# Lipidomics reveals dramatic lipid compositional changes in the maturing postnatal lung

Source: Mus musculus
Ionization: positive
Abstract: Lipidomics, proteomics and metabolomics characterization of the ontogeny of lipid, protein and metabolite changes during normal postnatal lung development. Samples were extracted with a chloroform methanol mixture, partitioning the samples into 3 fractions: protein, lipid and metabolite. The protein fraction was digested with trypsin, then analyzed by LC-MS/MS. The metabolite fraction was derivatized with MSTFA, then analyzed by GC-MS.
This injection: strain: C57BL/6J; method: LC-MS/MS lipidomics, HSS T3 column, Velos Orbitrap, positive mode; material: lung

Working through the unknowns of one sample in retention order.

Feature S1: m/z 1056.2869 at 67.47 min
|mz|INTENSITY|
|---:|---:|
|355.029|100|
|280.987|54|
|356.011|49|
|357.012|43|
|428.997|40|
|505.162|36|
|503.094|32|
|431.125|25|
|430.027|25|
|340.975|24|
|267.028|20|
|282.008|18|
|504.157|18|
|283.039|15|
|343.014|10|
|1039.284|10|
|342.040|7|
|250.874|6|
Reads as siloxane background ion. A better scan would help confirm this. (p = 0.93)

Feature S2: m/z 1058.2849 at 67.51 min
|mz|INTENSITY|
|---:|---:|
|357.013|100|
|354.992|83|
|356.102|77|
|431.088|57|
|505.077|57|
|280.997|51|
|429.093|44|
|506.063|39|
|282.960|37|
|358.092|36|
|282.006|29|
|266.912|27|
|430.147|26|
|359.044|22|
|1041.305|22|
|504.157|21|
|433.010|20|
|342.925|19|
Reads as siloxane background ion. A better scan would help confirm this. (p = 0.93)

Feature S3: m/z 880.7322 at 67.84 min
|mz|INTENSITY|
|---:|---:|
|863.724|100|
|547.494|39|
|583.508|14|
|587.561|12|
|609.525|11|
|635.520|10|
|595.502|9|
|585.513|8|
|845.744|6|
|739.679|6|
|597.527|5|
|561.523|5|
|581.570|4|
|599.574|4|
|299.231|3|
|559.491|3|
Ion formula probably C56H98NO6+. Some main peaks are unassigned, so the spectrum may be mixed.

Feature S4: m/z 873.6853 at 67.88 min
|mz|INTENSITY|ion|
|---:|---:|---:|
|619.486|100|C36H68NaO6+|
|593.511|93||
|595.491|91|C36H67O6+|
|621.524|16||
|856.828|13||
|620.509|13|C40H69NaO3+•|
|594.544|11||
|597.532|9||
|596.496|9||
|573.560|8|C39H73O2+|
|571.488|7|C34H67O6+|
|855.791|4||
C55H94NaO6+; most likely C55H94O6 as [M+Na]+. No structure assigned. Likely class: Glycerolipids. A better scan would help confirm this. (p = 0.89)

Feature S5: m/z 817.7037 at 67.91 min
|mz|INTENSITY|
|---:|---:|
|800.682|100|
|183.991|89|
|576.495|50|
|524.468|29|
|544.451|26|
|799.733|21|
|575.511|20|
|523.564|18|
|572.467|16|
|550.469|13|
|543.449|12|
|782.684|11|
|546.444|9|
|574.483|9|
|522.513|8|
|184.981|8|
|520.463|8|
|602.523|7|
Ion formula probably C51H94NO6+. What was isolated is the M+1 isotope of that ion. (p = 0.72)

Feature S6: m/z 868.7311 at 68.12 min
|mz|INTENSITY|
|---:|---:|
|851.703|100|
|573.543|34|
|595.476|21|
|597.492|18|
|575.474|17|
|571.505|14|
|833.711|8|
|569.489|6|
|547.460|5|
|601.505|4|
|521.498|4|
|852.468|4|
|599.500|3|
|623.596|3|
Ion formula C55H98NO6+; adduct and structure open.

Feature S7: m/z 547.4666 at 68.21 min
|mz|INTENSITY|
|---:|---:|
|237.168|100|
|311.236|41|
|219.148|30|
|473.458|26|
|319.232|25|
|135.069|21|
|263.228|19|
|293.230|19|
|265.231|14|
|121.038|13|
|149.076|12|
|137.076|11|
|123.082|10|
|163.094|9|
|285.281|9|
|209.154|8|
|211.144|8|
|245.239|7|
Ion formula C35H63O4+; adduct and structure open. A better scan would help confirm this. Some main peaks are unassigned, so the spectrum may be mixed.

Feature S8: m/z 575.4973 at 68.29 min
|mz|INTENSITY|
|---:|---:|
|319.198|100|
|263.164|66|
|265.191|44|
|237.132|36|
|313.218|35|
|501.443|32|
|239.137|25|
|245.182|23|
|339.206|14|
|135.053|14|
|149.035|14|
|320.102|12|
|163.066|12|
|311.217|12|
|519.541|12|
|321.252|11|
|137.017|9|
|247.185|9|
Ion formula C37H67O4+; adduct and structure open. A better scan would help confirm this.

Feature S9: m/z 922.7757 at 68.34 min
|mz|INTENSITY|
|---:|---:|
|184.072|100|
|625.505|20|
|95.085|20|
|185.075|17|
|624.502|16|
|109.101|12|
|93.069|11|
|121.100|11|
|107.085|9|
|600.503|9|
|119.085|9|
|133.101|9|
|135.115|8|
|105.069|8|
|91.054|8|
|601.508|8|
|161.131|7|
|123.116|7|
By mass alone: 161.131 C12H17+, 135.115 C10H15+, 133.101 C10H13+, 123.116 C9H15+, 121.100 C9H13+, 119.085 C9H11+, 109.101 C8H13+, 107.085 C8H11+, 105.069 C8H9+, 95.085 C7H11+, 93.069 C7H9+, 91.054 C7H7+. Formula: undetermined. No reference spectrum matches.

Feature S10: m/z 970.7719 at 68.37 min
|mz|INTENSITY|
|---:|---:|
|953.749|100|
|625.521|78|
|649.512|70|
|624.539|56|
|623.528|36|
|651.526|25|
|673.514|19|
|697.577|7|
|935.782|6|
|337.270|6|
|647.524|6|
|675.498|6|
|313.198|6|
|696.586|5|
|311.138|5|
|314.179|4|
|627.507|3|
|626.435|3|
Ion formula probably C63H102NO6+. What was isolated is the M+2 isotope of that ion.

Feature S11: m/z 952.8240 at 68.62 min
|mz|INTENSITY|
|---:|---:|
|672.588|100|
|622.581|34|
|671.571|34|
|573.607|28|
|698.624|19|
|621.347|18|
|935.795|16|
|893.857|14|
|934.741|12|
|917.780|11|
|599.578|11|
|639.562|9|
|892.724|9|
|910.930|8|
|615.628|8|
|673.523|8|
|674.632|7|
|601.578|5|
Ion formula probably C61H110NO6+.

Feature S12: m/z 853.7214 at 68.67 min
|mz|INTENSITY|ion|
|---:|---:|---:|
|853.723|100|C55H97O6+ precursor|
|599.500|67|C39H67O4+|
|543.475|28|C36H63O3+|
|525.464|23|C36H61O2+|
|95.085|22|C7H11+|
|311.256|18|C19H35O3+|
|121.101|18|C9H13+|
|135.116|16|C10H15+|
|571.468|15|C37H63O4+|
|109.101|15|C8H13+|
|261.220|10|C18H29O+|
|123.116|9|C9H15+|
|149.131|9|C11H17+|
|617.510|9|C39H69O5+|
|97.101|8|C7H13+|
|835.713|7|C55H95O5+ loss of H2O|
|597.485|7|C39H65O4+|
|237.220|7|C16H29O+|
C55H97O6+; most likely C55H96O6 as [M+H]+. No structure assigned. (p = 0.83)

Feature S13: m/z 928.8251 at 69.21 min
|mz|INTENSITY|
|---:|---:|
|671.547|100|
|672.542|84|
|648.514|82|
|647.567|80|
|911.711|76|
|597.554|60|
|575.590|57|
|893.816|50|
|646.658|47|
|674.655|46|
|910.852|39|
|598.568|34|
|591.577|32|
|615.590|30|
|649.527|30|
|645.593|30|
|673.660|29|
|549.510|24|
Ion formula C59H110NO6+; adduct and structure open.

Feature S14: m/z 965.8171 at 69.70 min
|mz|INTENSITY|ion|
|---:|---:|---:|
|948.897|100||
|947.813|86|C61H107N2O5+ loss of H2O|
|965.805|85||
|604.581|44|C43H74N+|
|666.571|41||
|930.687|39||
|665.595|29|C44H77N2O2+|
|603.638|23|C42H83O+|
|620.438|22||
|619.622|18||
|649.554|17|C44H73O3+|
|905.751|14|C59H101O6+ loss of C2H8N2|
|650.640|14|C42H84NO3+|
|602.728|14||
|618.516|12|C39H70O5+•|
|709.740|12|C47H97O3+|
|651.480|11|C41H65NO5+•|
|907.068|10||
Ion formula probably C61H109N2O6+. This ion alone may not settle the call. (p = 0.50)

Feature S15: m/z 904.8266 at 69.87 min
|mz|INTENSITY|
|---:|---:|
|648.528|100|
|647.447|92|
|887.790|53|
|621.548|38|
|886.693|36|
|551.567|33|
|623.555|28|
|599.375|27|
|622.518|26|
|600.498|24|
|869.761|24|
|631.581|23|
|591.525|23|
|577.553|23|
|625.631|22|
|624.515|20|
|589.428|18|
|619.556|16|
Ion formula probably C57H110NO6+.

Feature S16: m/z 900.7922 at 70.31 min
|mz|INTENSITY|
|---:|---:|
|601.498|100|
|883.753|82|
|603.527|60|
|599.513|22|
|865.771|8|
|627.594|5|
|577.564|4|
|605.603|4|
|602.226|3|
Ion formula probably C57H106NO6+.

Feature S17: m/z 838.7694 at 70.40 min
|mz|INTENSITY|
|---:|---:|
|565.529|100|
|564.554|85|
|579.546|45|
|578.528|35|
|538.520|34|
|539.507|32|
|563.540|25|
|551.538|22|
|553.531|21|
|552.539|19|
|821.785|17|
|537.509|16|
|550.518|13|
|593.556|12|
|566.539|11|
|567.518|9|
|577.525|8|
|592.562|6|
Ion formula C52H102NO6+; adduct and structure open. What was isolated is the M+2 isotope of that ion.

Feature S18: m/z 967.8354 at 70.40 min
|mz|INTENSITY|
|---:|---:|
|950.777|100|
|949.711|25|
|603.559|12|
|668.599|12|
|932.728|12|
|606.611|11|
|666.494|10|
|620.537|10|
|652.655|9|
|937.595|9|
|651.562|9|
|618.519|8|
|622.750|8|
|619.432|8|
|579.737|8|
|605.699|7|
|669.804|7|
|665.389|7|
Ion formula probably C61H111N2O6+. This ion alone may not settle the call. Some main peaks are unassigned, so the spectrum may be mixed.

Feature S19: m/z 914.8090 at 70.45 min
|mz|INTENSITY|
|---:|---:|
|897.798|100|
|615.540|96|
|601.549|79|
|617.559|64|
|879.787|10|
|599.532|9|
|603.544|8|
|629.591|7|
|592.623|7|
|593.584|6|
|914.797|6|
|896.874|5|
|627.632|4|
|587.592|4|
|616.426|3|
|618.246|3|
Ion formula C58H108NO6+; adduct and structure open.

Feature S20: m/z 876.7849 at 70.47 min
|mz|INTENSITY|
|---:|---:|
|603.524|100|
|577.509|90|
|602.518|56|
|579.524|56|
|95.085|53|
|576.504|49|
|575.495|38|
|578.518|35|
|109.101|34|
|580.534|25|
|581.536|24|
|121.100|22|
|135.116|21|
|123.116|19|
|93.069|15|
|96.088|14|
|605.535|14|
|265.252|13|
By mass alone: 135.116 C10H15+, 123.116 C9H15+, 121.100 C9H13+, 109.101 C8H13+, 95.085 C7H11+, 93.069 C7H9+. Formula: undetermined. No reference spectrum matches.

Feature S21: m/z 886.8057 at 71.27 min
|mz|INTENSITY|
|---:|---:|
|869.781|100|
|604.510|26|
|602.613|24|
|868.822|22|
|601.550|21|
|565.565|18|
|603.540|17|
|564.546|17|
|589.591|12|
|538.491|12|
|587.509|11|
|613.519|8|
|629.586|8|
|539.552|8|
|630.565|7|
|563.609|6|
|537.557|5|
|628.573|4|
Ion formula probably C57H106NO5+. What was isolated is the M+2 isotope of that ion. (p = 0.50)

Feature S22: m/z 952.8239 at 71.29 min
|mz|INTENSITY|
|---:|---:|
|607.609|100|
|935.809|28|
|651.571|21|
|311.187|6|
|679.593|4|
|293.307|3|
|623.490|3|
Ion formula C61H110NO6+; adduct and structure open. A better scan would help confirm this.

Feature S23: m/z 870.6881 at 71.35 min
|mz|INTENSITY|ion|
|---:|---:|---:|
|184.036|100|C4H11NO5P+|
|853.716|42||
|573.420|15||
|599.495|14||
|588.567|11|C39H74NO2+|
|597.517|10||
|575.478|9|C33H68O5P+|
|852.884|8||
|587.596|6||
|608.512|5|C37H71NO3P+|
|549.633|3||
Ion formula probably C50H97NO8P+. (p = 0.56)

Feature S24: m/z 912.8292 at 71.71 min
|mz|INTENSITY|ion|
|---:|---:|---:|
|895.804|100|C59H107O5+ loss of NH3|
|563.542|29|C40H69N+•|
|613.557|14||
|566.559|9||
|627.585|7||
|639.577|7||
|895.181|6||
|653.575|6||
|567.567|5|C37H75O3+|
|629.564|5||
|655.589|4||
|628.586|4||
|589.563|4||
|565.578|4||
|896.545|3||
Ion formula probably C59H110NO5+. (p = 0.56)

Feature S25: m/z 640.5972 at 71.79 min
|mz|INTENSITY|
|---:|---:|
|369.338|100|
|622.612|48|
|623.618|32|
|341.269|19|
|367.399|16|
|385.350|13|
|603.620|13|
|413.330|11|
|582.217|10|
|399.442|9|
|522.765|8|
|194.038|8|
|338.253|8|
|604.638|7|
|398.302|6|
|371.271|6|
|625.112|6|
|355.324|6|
Ion formula probably C43H78NO2+.
